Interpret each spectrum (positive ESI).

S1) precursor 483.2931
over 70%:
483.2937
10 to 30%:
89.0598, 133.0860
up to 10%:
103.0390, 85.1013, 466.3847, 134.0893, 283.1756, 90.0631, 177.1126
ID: Small ions: 133.0860 C6H13O3+, 103.0390 C4H7O3+, 89.0598 C4H9O2+, 85.1013 C6H13+. Possible markers: 133.0860 (polyethylene glycol unit), 89.0598 (polyethylene glycol unit). Ranked ion formulas (unconfirmed): C24H44NaO8+, score 0.24. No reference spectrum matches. It comes off at 10.8 min.

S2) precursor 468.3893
over 70%:
89.0597
30 to 70%:
133.0859
10 to 30%:
451.3629 [C24H51O7+ (NH3 lost)], 85.1013 [C6H13+], 177.1121, 283.1751 [C12H27O7+ (C12H27N lost)]
up to 10%:
257.2475 [C16H33O2+], 97.1012 [C7H13+], 117.0910, 301.2738
ID: Ion C24H54NO7+, likely [M+NH4]+ of C24H50O7; structure open. (p = 0.82). It comes off at 10.9 min.
Structure candidates for C24H50O7 [M+NH4]+, most likely first: 38% Hexaethylene glycol monododecyl ether, CCCCCCCCCCCCOCCOCCOCCOCCOCCOCCO | 5% CCCCCCCCCCC(C)OCCOCCOCCOCCOCCOCCO (in silico) | 57% other

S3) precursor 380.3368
over 70%:
89.0596
30 to 70%:
133.0858, 195.1225 [C8H19O5+ (C12H27N lost)], 363.3104 [C20H43O5+ (NH3 lost)]
10 to 30%:
85.1012 [C6H13+]
up to 10%:
177.1120, 107.0702 [C4H11O3+], 151.0964 [C6H15O4+], 257.2474, 97.1011
ID: Likely 3,6,9,12-Tetraoxatetracosan-1-ol, CCCCCCCCCCCCOCCOCCOCCOCCO or a close isomer (C20H42O5, [M+NH4]+). (p = 0.83). It comes off at 10.9 min.
Structure candidates for C20H42O5 [M+NH4]+, most likely first: 83% 3,6,9,12-Tetraoxatetracosan-1-ol, CCCCCCCCCCCCOCCOCCOCCOCCO | 6% 2-[2-[2-[2-(3-methylundecoxy)ethoxy]ethoxy]ethoxy]ethanol, CCCCCCCCC(C)CCOCCOCCOCCOCCO | 11% other

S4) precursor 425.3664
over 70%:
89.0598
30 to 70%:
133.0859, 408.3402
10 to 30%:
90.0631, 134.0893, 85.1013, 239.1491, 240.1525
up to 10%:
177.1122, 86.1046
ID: [M+NH4]+ of C22H46O6; a weak lead is Laureth-5, CCCCCCCCCCCCOCCOCCOCCOCCOCCO or something close to it. Likely class: Organooxygen compounds. The selected precursor is its M+1 isotope peak. (p = 0.66). It comes off at 10.9 min.

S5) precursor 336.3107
over 70%:
89.0598
30 to 70%:
151.0965 [C6H15O4+ (C12H27N lost)]
10 to 30%:
133.0859, 319.2843 [C18H39O4+ (NH3 lost)], 85.1013 [C6H13+]
up to 10%:
107.0703 [C4H11O3+], 97.1012, 257.2475
ID: Likely Triethylene Glycol Monododecyl Ether, CCCCCCCCCCCCOCCOCCOCCO or a close isomer (C18H38O4, [M+NH4]+). (p = 0.72). It comes off at 10.9 min.
Structure candidates for C18H38O4 [M+NH4]+, most likely first: 72% Triethylene Glycol Monododecyl Ether, CCCCCCCCCCCCOCCOCCOCCO | 6% 2-[2-[2-(10-methylundecoxy)ethoxy]ethoxy]ethanol, CC(C)CCCCCCCCCOCCOCCOCCO | 5% 2-[2-[2-(3-methylundecoxy)ethoxy]ethoxy]ethanol, CCCCCCCCC(C)CCOCCOCCOCCO | 4% 2-[2-[2-(9-methylundecoxy)ethoxy]ethoxy]ethanol, CCC(C)CCCCCCCCOCCOCCOCCO | 3% 2-[2-[2-(5-methylundecoxy)ethoxy]ethoxy]ethanol, CCCCCCC(C)CCCCOCCOCCOCCO | 10% other

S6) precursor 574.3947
over 70%:
117.0547 [C5H9O3+]
10 to 30%:
291.2320 [C19H31O2+], 574.3967 [precursor], 161.0810 [C7H13O4+]
up to 10%:
247.2058 [C17H27O+], 85.1013 [C6H13+], 121.0648 [C8H9O+], 87.0442 [C4H7O2+], 165.0912 [C10H13O2+], 89.0598 [C4H9O2+]
ID: [M+NH4]+ of C30H52O9; a weak lead is CCCCCCCCCc1ccc(OCCOCCOCCOCCOCCOCCOCC(=O)OC)cc1 or something close to it. (p = 0.53). It comes off at 10.9 min.
Structure candidates for C30H52O9 [M+NH4]+, most likely first: 41% CCCCCCCCCc1ccc(OCCOCCOCCOCCOCCOCCOCC(=O)OC)cc1 | 19% CCCCCCCCCc1ccc(OCCOCCOCCOCCOCCOCCOCCC(=O)O)cc1 | 40% other

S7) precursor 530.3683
over 70%:
117.0547 [C5H9O3+]
10 to 30%:
291.2320 [C19H31O2+], 121.0648 [C8H9O+], 530.3705 [precursor]
up to 10%:
247.2058 [C17H27O+], 161.0810 [C7H13O4+], 165.0911 [C10H13O2+], 85.1013 [C6H13+], 87.0442 [C4H7O2+], 147.0804
ID: [M+NH4]+ of C28H48O8; a weak lead is CCCCCCCCCc1ccc(OCCOCCOCCOCCOCCOCC(=O)OC)cc1 or something close to it. (p = 0.52). It comes off at 11.0 min.
Structure candidates for C28H48O8 [M+NH4]+, most likely first: 27% CCCCCCCCCc1ccc(OCCOCCOCCOCCOCCOCC(=O)OC)cc1 | 9% CCCCCCC(C)(C)c1ccc(OCCOCCOCCOCCOCCOCC(=O)OC)cc1 (in silico) | 64% other

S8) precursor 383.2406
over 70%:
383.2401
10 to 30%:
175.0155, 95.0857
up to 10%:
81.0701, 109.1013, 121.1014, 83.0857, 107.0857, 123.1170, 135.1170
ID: Small ions: 135.1170 C10H15+, 123.1170 C9H15+, 121.1014 C9H13+, 109.1013 C8H13+, 107.0857 C8H11+, 95.0857 C7H11+, 83.0857 C6H11+, 81.0701 C6H9+. Ranked ion formulas (unconfirmed): C19H36NaO6+, score 0.17. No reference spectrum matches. It comes off at 11.0 min.

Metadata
Source given for the study: environmental samples
Acquired on: Q Exactive
Preparation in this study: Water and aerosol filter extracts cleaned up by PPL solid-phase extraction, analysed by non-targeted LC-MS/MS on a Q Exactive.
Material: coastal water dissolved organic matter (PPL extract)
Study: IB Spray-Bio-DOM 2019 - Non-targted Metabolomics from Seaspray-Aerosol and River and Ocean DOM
